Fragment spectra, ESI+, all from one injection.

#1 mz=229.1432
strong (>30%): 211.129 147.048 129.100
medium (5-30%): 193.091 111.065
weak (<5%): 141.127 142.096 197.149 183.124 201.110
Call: Ion formula probably C12H21O4+. A better scan would help confirm this. tR 471 s.

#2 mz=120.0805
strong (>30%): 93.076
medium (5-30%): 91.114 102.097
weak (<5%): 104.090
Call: Ion formula probably C8H10N+. A better scan would help confirm this. Much of the strong signal is not assigned to this ion. tR 484 s.

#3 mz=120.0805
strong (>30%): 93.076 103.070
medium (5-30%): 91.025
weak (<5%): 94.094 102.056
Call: Ion formula probably C8H10N+. A better scan would help confirm this. Much of the strong signal is not assigned to this ion. tR 476 s.

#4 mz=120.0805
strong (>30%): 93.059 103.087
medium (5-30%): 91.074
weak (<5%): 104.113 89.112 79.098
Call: Ion formula probably C8H10N+. A better scan would help confirm this. (p = 0.82). tR 485 s.

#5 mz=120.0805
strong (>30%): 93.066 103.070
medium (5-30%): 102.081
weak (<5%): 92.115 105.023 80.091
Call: Ion formula probably C8H10N+. A better scan would help confirm this. Much of the strong signal is not assigned to this ion. tR 469 s.

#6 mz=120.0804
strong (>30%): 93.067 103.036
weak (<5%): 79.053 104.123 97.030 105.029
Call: Composition C8H10N+; not identified further. A better scan would help confirm this. Much of the strong signal is not assigned to this ion. tR 477 s.

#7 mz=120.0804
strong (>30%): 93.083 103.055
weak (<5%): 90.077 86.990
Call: Composition C8H10N+; not identified further. A better scan would help confirm this. Much of the strong signal is not assigned to this ion. tR 487 s.

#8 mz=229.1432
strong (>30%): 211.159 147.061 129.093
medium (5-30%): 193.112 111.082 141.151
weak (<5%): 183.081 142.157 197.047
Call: Composition C12H21O4+; not identified further. A better scan would help confirm this. Much of the strong signal is not assigned to this ion. tR 470 s.

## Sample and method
Species: Homo sapiens
Mass spectrometer: LTQ Orbitrap Velos (Thermo Scientific)
Study design: Untargeted metabolomics of maternal plasma to study metabolic changes across the three trimesters of pregnancy. Runs are individual plasma samples and pooled QC injections acquired in two batches in positive mode.
Material: maternal plasma
Study: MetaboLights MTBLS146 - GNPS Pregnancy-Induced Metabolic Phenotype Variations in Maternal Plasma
